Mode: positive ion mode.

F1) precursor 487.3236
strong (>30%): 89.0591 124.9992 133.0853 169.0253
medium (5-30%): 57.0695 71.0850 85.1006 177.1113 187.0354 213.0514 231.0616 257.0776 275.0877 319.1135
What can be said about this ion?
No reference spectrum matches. Candidate ion formulas, none certain: C24H48NaO8+, score 0.50. If right, neutral C24H48O8, [M+Na]+. If C24H48NaO8+: fragment formulas: 177.1113 C8H17O4+, 89.0591 C4H9O2+, 85.1006 C6H13+, 71.0850 C5H11+, 57.0695 C4H9+. RT = 590 s

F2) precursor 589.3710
strong (>30%): 89.0593 [C4H9O2+] 124.9994 [C2H6O4P+] 133.0855 169.0256 [C4H10O5P+]
medium (5-30%): 57.0695 [C4H9+] 71.0851 [C5H11+] 85.1007 [C6H13+] 177.1116 [C8H17O4+] 213.0517 [C6H14O6P+] 231.0623 [C6H16O7P+] 257.0779 [C8H18O7P+] 275.0885 [C8H20O8P+] 301.1039 [C10H22O8P+] 407.1666 [C14H32O11P+]
Which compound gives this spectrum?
Ion C27H58O11P+, likely [M+H]+ of C27H57O11P; structure open. Class: Organic phosphoric acids and derivatives. RT = 579 s.
Candidates for C27H57O11P [M+H]+, with the chance of each: CCCCCCCCCCCCCOCCOCCOCCOCCOCCOCCOCCOP(=O)(O)O (in silico): 0.06; CC(C)CCCCCCCCCCOCCOCCOCCOCCOCCOCCOCCOP(=O)(O)O (in silico): 0.04; none of these: 0.90

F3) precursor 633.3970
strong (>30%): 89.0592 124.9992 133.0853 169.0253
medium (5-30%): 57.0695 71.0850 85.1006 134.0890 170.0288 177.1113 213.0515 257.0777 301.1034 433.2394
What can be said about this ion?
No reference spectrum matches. No formula scored well. Small ions: 89.0592 C4H9O2+, 85.1006 C6H13+, 71.0850 C5H11+, 57.0695 C4H9+. RT = 595 s

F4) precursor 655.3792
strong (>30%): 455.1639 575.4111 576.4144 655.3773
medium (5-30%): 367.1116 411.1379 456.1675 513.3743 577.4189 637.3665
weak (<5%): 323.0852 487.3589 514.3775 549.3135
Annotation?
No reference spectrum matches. No formula scored well. Precursor loses H2O to 637.3665, HPO3 to 575.4111. RT = 596 s

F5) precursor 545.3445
strong (>30%): 89.0591 [C4H9O2+] 124.9991 [C2H6O4P+] 133.0852 169.0253 [C4H10O5P+] 363.1398 [C12H28O10P+]
medium (5-30%): 57.0694 [C4H9+] 71.0850 [C5H11+] 85.1006 [C6H13+] 177.1113 [C8H17O4+] 213.0513 [C6H14O6P+] 231.0618 [C6H16O7P+] 257.0775 [C8H18O7P+] 275.0879 [C8H20O8P+] 301.1036 [C10H22O8P+]
Best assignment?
[M+H]+ of C25H53O10P; a weak lead is CCCCCCCCCCCCCOCCOCCOCCOCCOCCOCCOP(=O)(O)O or something close to it. Class: Organic phosphoric acids and derivatives. RT = 576 s.
Candidates for C25H53O10P [M+H]+, with the chance of each: CCCCCCCCCCCCCOCCOCCOCCOCCOCCOCCOP(=O)(O)O: 0.18; CC(C)CCCCCCCCCCOCCOCCOCCOCCOCCOCCOP(=O)(O)O: 0.08; none of these: 0.74

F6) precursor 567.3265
strong (>30%): 367.1116 [C12H25NaO9P+] 487.3588 [C25H52NaO7+ (HPO3 lost)] 567.3249 [C25H53NaO10P+ precursor]
medium (5-30%): 368.1150 488.3623
weak (<5%): 323.0856 [C10H21NaO8P+] 385.1220 425.3222 [C23H46NaO5+] 443.3328 469.3479 489.3647 549.3148 [C25H51NaO9P+ (H2O lost)]
What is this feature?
Best ion formula, uncertain: C25H53NaO10P+. RT = 593 s.
Candidates for C25H53O10P [M+Na]+, with the chance of each: CCCCCCCCCCCCCOCCOCCOCCOCCOCCOCCOP(=O)(O)O: 0.33; CC(C)CCCCCCCCCCOCCOCCOCCOCCOCCOCCOP(=O)(O)O: 0.05; none of these: 0.62

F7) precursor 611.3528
strong (>30%): 411.1373 [C14H29NaO10P+] 531.3843 [C27H56NaO8+ (HPO3 lost)] 532.3877 611.3505 [C27H57NaO11P+ precursor]
medium (5-30%): 323.0850 367.1116 [C12H25NaO9P+] 412.1408 469.3477 [C25H50NaO6+] 470.3514 484.3305 533.3907 593.3401 [C27H55NaO10P+ (H2O lost)]
weak (<5%): 368.1138 594.3433
Identity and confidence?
Best ion formula, uncertain: C27H57NaO11P+. RT = 592 s.
Candidates for C27H57O11P [M+Na]+, with the chance of each: CCCCCCCCCCCCCOCCOCCOCCOCCOCCOCCOCCOP(=O)(O)O (in silico): 0.14; none of these: 0.86

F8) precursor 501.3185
strong (>30%): 89.0592 [C4H9O2+] 124.9994 [C2H6O4P+] 133.0855 169.0256 [C4H10O5P+] 319.1144 [C10H24O9P+]
medium (5-30%): 57.0695 [C4H9+] 71.0851 [C5H11+] 85.1007 [C6H13+] 187.0361 [C4H12O6P+] 213.0517 [C6H14O6P+] 231.0622 [C6H16O7P+] 257.0779 [C8H18O7P+] 275.0884 [C8H20O8P+] 501.3207 [C23H50O9P+ precursor]
Best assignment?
[M+H]+ of C23H49O9P; a weak lead is CCCCCCCCCCCCCOCCOCCOCCOCCOCCOP(=O)(O)O or something close to it. Class: Organic phosphoric acids and derivatives. RT = 572 s.
Candidates for C23H49O9P [M+H]+, with the chance of each: CCCCCCCCCCCCCOCCOCCOCCOCCOCCOP(=O)(O)O: 0.21; none of these: 0.79

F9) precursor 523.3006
strong (>30%): 443.3330 [C23H48NaO6+ (HPO3 lost)] 523.2991 [C23H49NaO9P+ precursor]
medium (5-30%): 323.0857 [C10H21NaO8P+] 444.3364
weak (<5%): 184.0728 324.0890 341.0956 355.2811 [C19H40NaO4+] 381.2961 [C21H42NaO4+] 399.3073 425.3231 505.2891 [C23H47NaO8P+ (H2O lost)]
Annotation?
Ion C23H49NaO9P+, likely [M+Na]+ of C23H49O9P; structure open. Class: Organic phosphoric acids and derivatives. RT = 571 s.
Candidates for C23H49O9P [M+Na]+, with the chance of each: CCCCCCCCCCCCCOCCOCCOCCOCCOCCOP(=O)(O)O: 0.32; CC(C)CCCCCCCCCCOCCOCCOCCOCCOCCOP(=O)(O)O (in silico): 0.05; none of these: 0.63

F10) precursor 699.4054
strong (>30%): 499.1902 [C18H37NaO12P+] 619.4372 [C31H64NaO10+ (HPO3 lost)] 699.4034 [C31H65NaO13P+ precursor]
medium (5-30%): 367.1116 [C12H25NaO9P+] 411.1381 [C14H29NaO10P+] 455.1640 [C16H33NaO11P+] 500.1938 557.4003 [C29H58NaO8+] 620.4406 681.3926 [C31H63NaO12P+ (H2O lost)]
weak (<5%): 323.0855 [C10H21NaO8P+] 487.3581 [C25H52NaO7+] 558.4034 571.3810
What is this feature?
[M+Na]+ of C31H65O13P; a weak lead is CCCCCCCCCCCCCOCCOCCOCCOCCOCCOCCOCCOCCOCCOP(=O)(O)O or something close to it. RT = 597 s.
Candidates for C31H65O13P [M+Na]+, with the chance of each: CCCCCCCCCCCCCOCCOCCOCCOCCOCCOCCOCCOCCOCCOP(=O)(O)O: 0.55; none of these: 0.45

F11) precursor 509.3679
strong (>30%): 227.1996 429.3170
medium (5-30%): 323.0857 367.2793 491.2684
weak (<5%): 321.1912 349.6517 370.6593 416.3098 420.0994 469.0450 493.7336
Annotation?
Ion formula C26H53O9+; adduct and structure open. This scan alone may not settle the call. RT = 587 s

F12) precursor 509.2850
strong (>30%): 429.3170 [C22H46NaO6+ (HPO3 lost)] 509.2830 [C22H47NaO9P+ precursor]
medium (5-30%): 323.0854 [C10H21NaO8P+] 367.2805 [C20H40NaO4+] 430.3204
weak (<5%): 184.0728 324.0888 368.2839 411.3068 491.2725 [C22H45NaO8P+ (H2O lost)]
What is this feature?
[M+Na]+ of C22H47O9P; a weak lead is CCCCCCCCCCCCOCCOCCOCCOCCOCCOP(=O)(O)O or something close to it. RT = 577 s.
Candidates for C22H47O9P [M+Na]+, with the chance of each: CCCCCCCCCCCCOCCOCCOCCOCCOCCOP(=O)(O)O: 0.62; none of these: 0.38

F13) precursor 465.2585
strong (>30%): 385.2914 [C20H42NaO5+ (HPO3 lost)] 465.2575 [C20H43NaO8P+ precursor]
medium (5-30%): 386.2947
weak (<5%): 146.9813 279.0597 [C8H17NaO7P+] 323.2548 [C18H36NaO3+] 367.2809 447.2469
Which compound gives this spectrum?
Likely CCCCCCCCCCCCOCCOCCOCCOCCOP(=O)(O)O or a close isomer (C20H43O8P, [M+Na]+). RT = 573 s.
Candidates for C20H43O8P [M+Na]+, with the chance of each: CCCCCCCCCCCCOCCOCCOCCOCCOP(=O)(O)O: 0.72; none of these: 0.28

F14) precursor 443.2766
strong (>30%): 89.0593 [C4H9O2+] 124.9995 [C2H6O4P+] 133.0856 169.0257 [C4H10O5P+] 275.0886 [C8H20O8P+]
medium (5-30%): 57.0696 [C4H9+] 71.0852 [C5H11+] 85.1008 [C6H13+] 98.9838 [H4O4P+] 177.1117 [C8H17O4+] 187.0363 [C4H12O6P+] 213.0518 [C6H14O6P+] 231.0624 [C6H16O7P+] 443.2772 [C20H44O8P+ precursor]
What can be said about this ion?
[M+H]+ of C20H43O8P; a weak lead is CCCCCCCCCCCCOCCOCCOCCOCCOP(=O)(O)O or something close to it. Class: Organic phosphoric acids and derivatives. RT = 572 s.
Candidates for C20H43O8P [M+H]+, with the chance of each: CCCCCCCCCCCCOCCOCCOCCOCCOP(=O)(O)O: 0.65; none of these: 0.35

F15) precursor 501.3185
strong (>30%): 89.0592 [C4H9O2+] 124.9993 [C2H6O4P+] 133.0853 169.0254 [C4H10O5P+] 319.1140 [C10H24O9P+]
medium (5-30%): 71.0851 [C5H11+] 85.1007 [C6H13+] 177.1114 [C8H17O4+] 187.0360 [C4H12O6P+] 213.0514 [C6H14O6P+] 231.0620 [C6H16O7P+] 257.0776 [C8H18O7P+] 275.0881 [C8H20O8P+] 320.1174
What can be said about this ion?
[M+H]+ of C23H49O9P; a weak lead is CCCCCCCCCCCCCOCCOCCOCCOCCOCCOP(=O)(O)O or something close to it. Class: Organic phosphoric acids and derivatives. RT = 595 s.
Candidates for C23H49O9P [M+H]+, with the chance of each: CCCCCCCCCCCCCOCCOCCOCCOCCOCCOP(=O)(O)O: 0.21; none of these: 0.79

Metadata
Source given for the study: environmental samples
MS platform: LTQ Orbitrap Elite
Sample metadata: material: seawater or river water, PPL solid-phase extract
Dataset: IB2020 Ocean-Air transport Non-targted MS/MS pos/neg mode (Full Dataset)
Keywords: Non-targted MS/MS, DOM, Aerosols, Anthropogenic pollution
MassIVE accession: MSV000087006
